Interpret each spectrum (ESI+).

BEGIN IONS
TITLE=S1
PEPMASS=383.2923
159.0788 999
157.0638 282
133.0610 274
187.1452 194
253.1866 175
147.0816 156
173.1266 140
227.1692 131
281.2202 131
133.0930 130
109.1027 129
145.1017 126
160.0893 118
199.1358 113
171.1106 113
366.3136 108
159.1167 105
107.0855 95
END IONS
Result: Best ion formula, uncertain: C26H39O2+. Estimated probability 0.54. tR 5.3 min.
Structure candidates for C26H38O2 [M+H]+, most likely first: 12% CC(C)(O)CCCC1CC12CCC1C3CCc4cc(O)ccc4C3CCC12C; 88% none of these
Fragment ions: 107.0855 C8H11+; 145.1017 C11H13+; 147.0816 C10H11O+; 157.0638 C11H9O+; 159.0788 C11H11O+; 159.1167 C12H15+

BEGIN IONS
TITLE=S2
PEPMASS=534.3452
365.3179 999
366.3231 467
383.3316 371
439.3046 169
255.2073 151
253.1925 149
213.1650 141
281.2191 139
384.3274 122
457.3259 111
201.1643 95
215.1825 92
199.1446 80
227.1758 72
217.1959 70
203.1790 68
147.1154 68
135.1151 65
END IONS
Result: The ion is C27H52NO7S+. A better scan would help confirm this. tR 5.3 min.

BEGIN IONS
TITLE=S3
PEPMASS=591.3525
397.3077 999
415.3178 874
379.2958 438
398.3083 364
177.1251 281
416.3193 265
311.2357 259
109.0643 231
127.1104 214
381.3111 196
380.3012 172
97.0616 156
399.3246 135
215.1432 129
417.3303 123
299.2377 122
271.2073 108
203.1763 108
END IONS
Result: Best ion formula, uncertain: C33H51O9+. Estimated probability 0.80. tR 5.4 min.
Fragment ions: 109.0643 C7H9O+; 127.1104 C8H15O+; 215.1432 C15H19O+; 271.2073 C19H27O+; 299.2377 C21H31O+; 311.2357 C22H31O+; 379.2958 C27H39O+; 381.3111 C27H41O+; 397.3077 C27H41O2+; 399.3246 C27H43O2+; 415.3178 C27H43O3+

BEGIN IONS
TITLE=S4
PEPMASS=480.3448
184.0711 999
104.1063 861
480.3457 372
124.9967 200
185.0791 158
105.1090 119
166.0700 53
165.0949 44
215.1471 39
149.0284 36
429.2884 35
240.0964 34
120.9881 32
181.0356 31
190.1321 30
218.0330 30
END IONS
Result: The ion is C24H51NO6P+. tR 5.7 min.

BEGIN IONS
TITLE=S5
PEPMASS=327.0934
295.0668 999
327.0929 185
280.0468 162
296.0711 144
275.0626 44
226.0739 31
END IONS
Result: Likely formula C15H13F3N2O3 ([M+H]+, ion C15H14F3N2O3+). Estimated probability 0.74. tR 5.7 min.
Structure candidates for C15H13F3N2O3 [M+H]+, most likely first: 46% COC(=O)c1cccnc1Nc1ccc(OC)c(C(F)(F)F)c1; 54% none of these
Fragment ions: 295.0668 C14H10F3N2O2+; 327.0929 C15H14F3N2O3+ (precursor)

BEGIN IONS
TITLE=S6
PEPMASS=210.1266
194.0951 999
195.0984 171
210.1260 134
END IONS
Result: Likely formula C15H15N ([M+H]+, ion C15H16N+). Estimated probability 0.84. tR 5.9 min.
Structure candidates for C15H15N [M+H]+, most likely first: 23% 9,9-dimethyl-10H-acridine, CC1(C)c2ccccc2Nc2ccccc21; 5% 1,1,2-Trimethyl-1H-benzo[e]indole, CC1=Nc2ccc3ccccc3c2C1(C)C; 72% none of these
Fragment ions: 194.0951 C14H12N+; 210.1260 C15H16N+ (precursor)

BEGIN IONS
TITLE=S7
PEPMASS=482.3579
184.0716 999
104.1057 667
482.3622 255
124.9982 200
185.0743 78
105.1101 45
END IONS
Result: Likely the lipid LPC O-16:0 (C24H52NO6P, [M+H]+). Estimated probability 0.87. tR 6.0 min.
Fragment ions: 104.1057 C5H14NO+; 124.9982 C2H6O4P+; 184.0716 C5H15NO4P+; 482.3622 C24H53NO6P+ (precursor)

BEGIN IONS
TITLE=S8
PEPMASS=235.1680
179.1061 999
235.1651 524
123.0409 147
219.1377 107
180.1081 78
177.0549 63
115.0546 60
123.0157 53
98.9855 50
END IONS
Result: Losses from the precursor: C4H8 to 179.1061. Tentative formulas, best first: C15H23O2+, score 0.37. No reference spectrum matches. tR 6.1 min.

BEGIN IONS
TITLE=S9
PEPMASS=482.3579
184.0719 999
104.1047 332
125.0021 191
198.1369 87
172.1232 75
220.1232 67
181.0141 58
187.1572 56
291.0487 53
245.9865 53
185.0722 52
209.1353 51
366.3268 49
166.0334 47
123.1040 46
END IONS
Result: Likely the lipid LPC O-16:0 (C24H52NO6P, [M+H]+). Estimated probability 0.73. tR 6.1 min.
Fragment ions: 184.0719 C5H15NO4P+

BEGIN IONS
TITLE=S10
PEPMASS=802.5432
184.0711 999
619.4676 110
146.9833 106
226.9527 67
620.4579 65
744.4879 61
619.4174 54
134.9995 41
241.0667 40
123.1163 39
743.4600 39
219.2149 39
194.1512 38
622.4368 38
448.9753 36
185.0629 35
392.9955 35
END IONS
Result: Best ion formula, uncertain: C46H77NO8P+. A better scan would help confirm this. Estimated probability 0.70. tR 6.1 min.
Fragment ions: 146.9833 C4H4O4P+; 744.4879 C43H71NO7P+

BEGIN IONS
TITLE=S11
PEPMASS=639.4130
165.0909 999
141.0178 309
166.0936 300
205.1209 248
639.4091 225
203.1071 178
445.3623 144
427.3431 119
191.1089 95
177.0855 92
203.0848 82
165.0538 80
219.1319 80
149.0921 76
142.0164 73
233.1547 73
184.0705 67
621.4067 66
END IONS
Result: Tentatively Nonoxynol-9, CCCCCCCCCc1ccc(OCCOCCOCCOCCOCCOCCOCCOCCOCCO)cc1 (C33H60O10, [M+Na]+). This ion alone may not settle the call. Estimated probability 0.52. tR 6.5 min.
Fragment ions: 141.0178 C6H5O4+; 149.0921 C8H14NaO+; 165.0538 C9H9O3+; 165.0909 C10H13O2+; 203.0848 C16H11+; 203.1071 C13H15O2+; 233.1547 C15H21O2+; 427.3431 C25H47O5+; 445.3623 C27H50NaO3+; 639.4091 C33H60NaO10+ (precursor)

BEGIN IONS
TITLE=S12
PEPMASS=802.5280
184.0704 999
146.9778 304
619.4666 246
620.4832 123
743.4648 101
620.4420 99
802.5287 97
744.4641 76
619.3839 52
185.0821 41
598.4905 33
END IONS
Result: The ion is C44H78NNaO8P+. Class: Glycerophospholipids. A better scan would help confirm this. Estimated probability 0.93. tR 6.5 min.
Fragment ions: 185.0821 C9H13O4+; 743.4648 C41H69NaO8P+; 802.5287 C44H78NNaO8P+ (precursor)

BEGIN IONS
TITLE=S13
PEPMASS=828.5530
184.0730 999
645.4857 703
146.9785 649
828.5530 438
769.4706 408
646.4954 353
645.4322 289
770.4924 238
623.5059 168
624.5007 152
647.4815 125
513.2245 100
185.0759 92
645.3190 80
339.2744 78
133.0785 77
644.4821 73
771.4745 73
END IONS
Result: Best ion formula, uncertain: C46H80NNaO8P+. A better scan would help confirm this. Estimated probability 0.88. tR 7.0 min.
Fragment ions: 769.4706 C43H71NaO8P+; 828.5530 C46H80NNaO8P+ (precursor)

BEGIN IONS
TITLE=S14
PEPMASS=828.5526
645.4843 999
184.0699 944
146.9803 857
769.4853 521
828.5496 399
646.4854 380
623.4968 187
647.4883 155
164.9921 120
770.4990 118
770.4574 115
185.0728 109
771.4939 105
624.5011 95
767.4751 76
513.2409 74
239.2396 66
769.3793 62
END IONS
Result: The ion is C46H80NNaO8P+. A better scan would help confirm this. Estimated probability 0.96. tR 7.0 min.
Fragment ions: 146.9803 C2H5NaO4P+; 164.9921 C2H7NaO5P+; 771.4939 C43H73NaO8P+; 828.5496 C46H80NNaO8P+ (precursor)

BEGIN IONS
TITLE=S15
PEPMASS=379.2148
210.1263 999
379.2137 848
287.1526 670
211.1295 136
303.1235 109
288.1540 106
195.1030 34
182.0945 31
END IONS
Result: Best ion formula, uncertain: C27H27N2+. Estimated probability 0.64. tR 7.2 min.
Structure candidates for C27H26N2 [M+H]+, most likely first: 41% 4-[2-(4-anilinophenyl)propan-2-yl]-N-phenylaniline, CC(C)(c1ccc(Nc2ccccc2)cc1)c1ccc(Nc2ccccc2)cc1; 59% none of these
Fragment ions: 210.1263 C15H16N+; 287.1526 C20H19N2+; 379.2137 C27H27N2+ (precursor)

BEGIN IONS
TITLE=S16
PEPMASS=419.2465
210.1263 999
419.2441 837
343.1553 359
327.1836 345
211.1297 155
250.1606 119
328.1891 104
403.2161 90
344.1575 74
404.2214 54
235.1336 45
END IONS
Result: Best ion formula, uncertain: C30H31N2+. Estimated probability 0.77. tR 7.3 min.
Fragment ions: 210.1263 C15H16N+; 250.1606 C18H20N+; 327.1836 C23H23N2+; 403.2161 C29H27N2+; 419.2441 C30H31N2+ (precursor)

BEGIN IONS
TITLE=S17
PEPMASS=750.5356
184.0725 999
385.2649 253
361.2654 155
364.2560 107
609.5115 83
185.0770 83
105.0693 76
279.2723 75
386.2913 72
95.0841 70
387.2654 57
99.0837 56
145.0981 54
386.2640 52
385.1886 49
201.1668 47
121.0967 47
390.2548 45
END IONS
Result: The ion is C43H77NO7P+. A better scan would help confirm this. Estimated probability 0.95. tR 7.6 min.
Fragment ions: 95.0841 C7H11+; 105.0693 C8H9+; 184.0725 C5H15NO4P+; 386.2640 C17H41NO6P+

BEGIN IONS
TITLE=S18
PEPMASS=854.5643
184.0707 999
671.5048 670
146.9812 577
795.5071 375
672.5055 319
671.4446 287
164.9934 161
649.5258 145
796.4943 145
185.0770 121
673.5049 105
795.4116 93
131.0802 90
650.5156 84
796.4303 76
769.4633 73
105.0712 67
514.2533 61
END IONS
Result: Best ion formula, uncertain: C50H81NO8P+. tR 7.6 min.

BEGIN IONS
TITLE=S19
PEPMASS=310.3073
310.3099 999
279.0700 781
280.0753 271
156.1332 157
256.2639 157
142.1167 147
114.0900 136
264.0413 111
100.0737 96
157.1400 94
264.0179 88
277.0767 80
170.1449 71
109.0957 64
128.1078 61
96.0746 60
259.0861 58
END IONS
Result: Best ion formula, uncertain: C20H40NO+. A better scan would help confirm this. Much of the strong signal is not assigned to this ion. tR 7.8 min.

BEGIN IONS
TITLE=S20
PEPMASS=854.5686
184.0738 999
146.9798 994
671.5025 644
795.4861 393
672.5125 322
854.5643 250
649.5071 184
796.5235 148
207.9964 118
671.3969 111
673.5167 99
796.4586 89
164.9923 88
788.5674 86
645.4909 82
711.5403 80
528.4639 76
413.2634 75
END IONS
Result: Best ion formula, uncertain: C50H81NO8P+. Estimated probability 0.56. tR 8.2 min.
Fragment ions: 645.4909 C43H65O4+; 796.5235 C47H75NO7P+; 854.5643 C50H81NO8P+ (precursor)

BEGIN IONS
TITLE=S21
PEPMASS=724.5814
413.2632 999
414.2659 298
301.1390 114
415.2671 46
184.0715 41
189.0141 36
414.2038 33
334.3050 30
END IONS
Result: Likely formula C44H79NO5 ([M+Na]+, ion C44H79NNaO5+). A better scan would help confirm this. Estimated probability 0.83. tR 8.3 min.
Structure candidates for C44H79NO5 [M+Na]+, most likely first: 38% Aramchol, CCCCCCCCCCCCCCCCCCCC(=O)NC1CCC2(C)C(C1)CC(O)C1C2CC(O)C2(C)C(C(C)CCC(=O)O)CCC12; 62% none of these
Fragment ions: 184.0715 C10H11NNaO+; 301.1390 C16H22NaO4+; 413.2632 C24H38NaO4+

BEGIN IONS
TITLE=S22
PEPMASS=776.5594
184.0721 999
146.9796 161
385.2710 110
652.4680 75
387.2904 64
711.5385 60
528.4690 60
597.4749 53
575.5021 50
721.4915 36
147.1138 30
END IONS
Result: Best ion formula, uncertain: C45H79NO7P+. Estimated probability 0.63. tR 8.4 min.
Fragment ions: 184.0721 C5H15NO4P+; 387.2904 C25H39O3+; 575.5021 C37H67O4+; 652.4680 C37H67NO6P+

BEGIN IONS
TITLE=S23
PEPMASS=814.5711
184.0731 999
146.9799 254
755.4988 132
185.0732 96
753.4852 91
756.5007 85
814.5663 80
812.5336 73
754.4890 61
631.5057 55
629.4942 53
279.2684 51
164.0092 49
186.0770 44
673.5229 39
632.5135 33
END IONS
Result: Best ion formula, uncertain: C48H81NO7P+. This ion alone may not settle the call. Estimated probability 0.65. tR 8.5 min.
Fragment ions: 164.0092 C4H7NO4P+; 184.0731 C5H15NO4P+; 279.2684 C19H35O+; 755.4988 C45H72O7P+; 756.5007 C44H71NO7P+; 814.5663 C48H81NO7P+ (precursor)

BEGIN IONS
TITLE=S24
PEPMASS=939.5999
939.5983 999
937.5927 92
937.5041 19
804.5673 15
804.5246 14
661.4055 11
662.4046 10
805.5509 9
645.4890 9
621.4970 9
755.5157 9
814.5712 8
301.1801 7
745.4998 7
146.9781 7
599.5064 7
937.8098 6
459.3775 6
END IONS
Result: Best ion formula, uncertain: C49H89NaO13P+. A better scan would help confirm this. tR 8.6 min.

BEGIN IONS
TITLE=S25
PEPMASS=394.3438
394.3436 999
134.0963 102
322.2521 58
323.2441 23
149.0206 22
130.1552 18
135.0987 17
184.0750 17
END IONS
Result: Tentatively DODPA, CC(C)(C)CC(C)(C)c1ccc(Nc2ccc(C(C)(C)CC(C)(C)C)cc2)cc1 (C28H43N, [M+H]+). Estimated probability 0.58. tR 8.8 min.
Structure candidates for C28H43N [M+H]+, most likely first: 58% DODPA, CC(C)(C)CC(C)(C)c1ccc(Nc2ccc(C(C)(C)CC(C)(C)C)cc2)cc1; 5% CCC(C)(C)C(C)(C)c1ccc(Nc2ccc(C(C)(C)C(C)(C)CC)cc2)cc1; 4% CCCCCC(C)(C)c1ccc(Nc2ccc(C(C)(C)CCCCC)cc2)cc1; 3% CCCC(C)C(C)(C)c1ccc(Nc2ccc(C(C)(C)C(C)CCC)cc2)cc1; 30% none of these
Fragment ions: 134.0963 C9H12N+; 322.2521 C23H32N+; 394.3436 C28H44N+ (precursor)

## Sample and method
Source given for the study: animalia
MS platform: maXis
Preparation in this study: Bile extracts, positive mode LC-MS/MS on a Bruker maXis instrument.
Method: positive mode LC-MS/MS, maXis
Material: bile
Study: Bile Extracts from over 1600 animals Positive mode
